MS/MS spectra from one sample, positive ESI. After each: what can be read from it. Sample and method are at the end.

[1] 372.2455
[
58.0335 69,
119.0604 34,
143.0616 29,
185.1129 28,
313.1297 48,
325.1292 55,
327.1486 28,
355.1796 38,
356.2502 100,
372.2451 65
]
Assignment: Small ions: 119.0604 C7H7N2+. tR 162 s.

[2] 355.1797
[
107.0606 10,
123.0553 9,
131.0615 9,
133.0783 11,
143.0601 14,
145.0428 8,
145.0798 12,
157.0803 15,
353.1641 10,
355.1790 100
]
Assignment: Small ions: 143.0601 C9H7N2+, 123.0553 C6H7N2O+, 107.0606 C6H7N2+. tR 164 s.

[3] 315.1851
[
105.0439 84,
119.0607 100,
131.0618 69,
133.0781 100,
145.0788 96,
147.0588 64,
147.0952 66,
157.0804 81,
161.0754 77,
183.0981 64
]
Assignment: Small ions: 119.0607 C7H7N2+. tR 164 s.

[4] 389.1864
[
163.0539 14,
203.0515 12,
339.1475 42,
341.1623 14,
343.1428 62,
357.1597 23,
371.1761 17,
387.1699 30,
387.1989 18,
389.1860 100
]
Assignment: Neutral losses: H2O to 371.1761, CH4O to 357.1597, C2H6O to 343.1428. tR 164 s.

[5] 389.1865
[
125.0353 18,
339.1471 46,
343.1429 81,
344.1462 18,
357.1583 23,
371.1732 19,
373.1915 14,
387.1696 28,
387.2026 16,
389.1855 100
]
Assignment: Neutral losses: C2H6O to 343.1429. tR 165 s.

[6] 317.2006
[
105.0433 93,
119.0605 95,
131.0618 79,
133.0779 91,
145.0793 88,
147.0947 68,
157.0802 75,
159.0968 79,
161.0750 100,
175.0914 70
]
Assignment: Small ions: 119.0605 C7H7N2+. tR 166 s.

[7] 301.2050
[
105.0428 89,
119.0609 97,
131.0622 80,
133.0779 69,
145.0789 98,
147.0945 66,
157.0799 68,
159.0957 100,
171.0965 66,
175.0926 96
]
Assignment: No confident match or formula. tR 166 s.

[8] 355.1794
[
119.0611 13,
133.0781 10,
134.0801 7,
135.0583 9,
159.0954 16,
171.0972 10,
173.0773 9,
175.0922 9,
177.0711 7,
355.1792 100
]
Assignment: Unassigned. tR 168 s.

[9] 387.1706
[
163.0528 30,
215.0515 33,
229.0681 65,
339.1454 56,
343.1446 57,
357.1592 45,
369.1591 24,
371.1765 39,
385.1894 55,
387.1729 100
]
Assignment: Neutral losses: H2O to 369.1591, CH2O to 357.1592. tR 169 s.

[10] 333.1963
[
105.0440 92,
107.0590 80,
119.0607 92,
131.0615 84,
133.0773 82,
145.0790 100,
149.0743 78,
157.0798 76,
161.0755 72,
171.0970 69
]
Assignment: Small ions: 119.0607 C7H7N2+. tR 170 s.

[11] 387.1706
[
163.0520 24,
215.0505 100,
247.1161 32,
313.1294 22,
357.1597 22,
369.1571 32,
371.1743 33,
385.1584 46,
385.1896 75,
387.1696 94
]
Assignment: Ion formula probably C24H23N2O3+. Another ion of the same compound would help confirm this. tR 171 s.

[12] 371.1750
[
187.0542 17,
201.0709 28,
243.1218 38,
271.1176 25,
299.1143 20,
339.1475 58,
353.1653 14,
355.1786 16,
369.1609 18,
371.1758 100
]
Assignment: Neutral losses: CH4O to 339.1475. tR 172 s.

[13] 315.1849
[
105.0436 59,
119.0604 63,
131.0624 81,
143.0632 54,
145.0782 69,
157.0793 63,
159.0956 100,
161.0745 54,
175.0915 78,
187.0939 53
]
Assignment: Small ions: 119.0604 C7H7N2+. tR 174 s.

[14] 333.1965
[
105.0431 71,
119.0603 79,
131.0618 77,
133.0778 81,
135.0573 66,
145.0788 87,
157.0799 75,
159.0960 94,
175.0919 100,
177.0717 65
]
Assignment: Small ions: 119.0603 C7H7N2+. tR 175 s.

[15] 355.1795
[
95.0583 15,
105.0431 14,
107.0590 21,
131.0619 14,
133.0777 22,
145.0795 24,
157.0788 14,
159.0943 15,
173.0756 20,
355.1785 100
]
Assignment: No confident match or formula. tR 175 s.

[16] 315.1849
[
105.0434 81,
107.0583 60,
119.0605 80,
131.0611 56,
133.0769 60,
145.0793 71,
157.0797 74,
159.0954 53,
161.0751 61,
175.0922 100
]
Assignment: Small ions: 119.0605 C7H7N2+. tR 176 s.

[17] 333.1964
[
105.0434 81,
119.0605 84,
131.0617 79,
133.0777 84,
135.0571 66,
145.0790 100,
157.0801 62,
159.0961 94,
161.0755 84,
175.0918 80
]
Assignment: Small ions: 119.0605 C7H7N2+. tR 177 s.

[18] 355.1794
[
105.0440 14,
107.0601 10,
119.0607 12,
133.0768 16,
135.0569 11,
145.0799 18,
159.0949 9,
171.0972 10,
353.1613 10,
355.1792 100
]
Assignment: Small ions: 119.0607 C7H7N2+, 107.0601 C6H7N2+. tR 177 s.

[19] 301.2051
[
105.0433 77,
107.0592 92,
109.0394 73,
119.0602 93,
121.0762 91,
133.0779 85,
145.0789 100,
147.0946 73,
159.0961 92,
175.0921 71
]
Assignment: Unassigned. tR 177 s.

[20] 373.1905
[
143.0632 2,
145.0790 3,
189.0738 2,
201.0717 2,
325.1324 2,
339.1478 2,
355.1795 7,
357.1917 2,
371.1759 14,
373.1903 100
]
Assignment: Neutral losses: H2O to 355.1795. tR 178 s.

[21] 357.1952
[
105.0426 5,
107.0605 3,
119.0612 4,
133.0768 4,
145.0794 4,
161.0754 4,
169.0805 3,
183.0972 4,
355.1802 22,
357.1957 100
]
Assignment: Small ions: 107.0605 C6H7N2+. tR 178 s.

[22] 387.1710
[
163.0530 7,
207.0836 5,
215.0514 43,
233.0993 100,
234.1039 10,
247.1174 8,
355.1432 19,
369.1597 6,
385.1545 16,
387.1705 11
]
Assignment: Ion formula probably C24H23N2O3+. Another ion of the same compound would help confirm this. Some main peaks are unassigned, so the spectrum may be mixed. tR 179 s.

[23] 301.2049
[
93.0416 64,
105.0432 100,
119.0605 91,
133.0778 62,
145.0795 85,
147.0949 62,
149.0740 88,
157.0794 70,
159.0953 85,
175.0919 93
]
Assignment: Unknown. tR 179 s.

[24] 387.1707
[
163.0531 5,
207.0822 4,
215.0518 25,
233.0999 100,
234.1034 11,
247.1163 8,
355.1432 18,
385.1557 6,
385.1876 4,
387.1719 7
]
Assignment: Ion formula probably C24H23N2O3+. Another ion of the same compound would help confirm this. Some main peaks are unassigned, so the spectrum may be mixed. tR 180 s.

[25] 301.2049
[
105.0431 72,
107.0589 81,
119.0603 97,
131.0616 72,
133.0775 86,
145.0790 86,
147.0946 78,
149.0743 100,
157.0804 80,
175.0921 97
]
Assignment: No confident match or formula. tR 180 s.

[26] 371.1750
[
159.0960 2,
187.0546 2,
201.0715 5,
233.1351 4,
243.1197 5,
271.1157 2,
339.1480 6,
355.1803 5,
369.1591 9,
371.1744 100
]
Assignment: Neutral losses: CH4O to 339.1480. tR 181 s.

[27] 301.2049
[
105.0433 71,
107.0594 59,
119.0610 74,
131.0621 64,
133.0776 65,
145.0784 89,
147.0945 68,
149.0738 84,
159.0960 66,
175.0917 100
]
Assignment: Unknown. tR 181 s.

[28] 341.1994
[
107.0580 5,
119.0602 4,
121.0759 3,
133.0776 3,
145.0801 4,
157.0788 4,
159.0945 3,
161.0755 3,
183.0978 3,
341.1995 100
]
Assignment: Small ions: 119.0602 C7H7N2+. tR 183 s.

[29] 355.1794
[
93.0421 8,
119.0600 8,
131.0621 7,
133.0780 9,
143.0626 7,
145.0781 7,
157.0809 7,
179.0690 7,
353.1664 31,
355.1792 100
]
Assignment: Small ions: 119.0600 C7H7N2+. tR 183 s.

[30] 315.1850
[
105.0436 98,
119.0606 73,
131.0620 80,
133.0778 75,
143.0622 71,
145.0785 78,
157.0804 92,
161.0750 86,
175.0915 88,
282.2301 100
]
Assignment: Small ions: 119.0606 C7H7N2+. tR 184 s.

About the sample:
Organism or sample type: Sarcophyton glaucum
Mass spectrometer: maXis
Sample metadata: setting: marine, 5-30 m depth; extract: dichloromethane-methanol (1:1); method: C18 reverse phase, ESI positive, maXis; material: soft coral, dried
Title: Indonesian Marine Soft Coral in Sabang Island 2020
Tags: Diterpenoid, Cembrane, Sabang Island
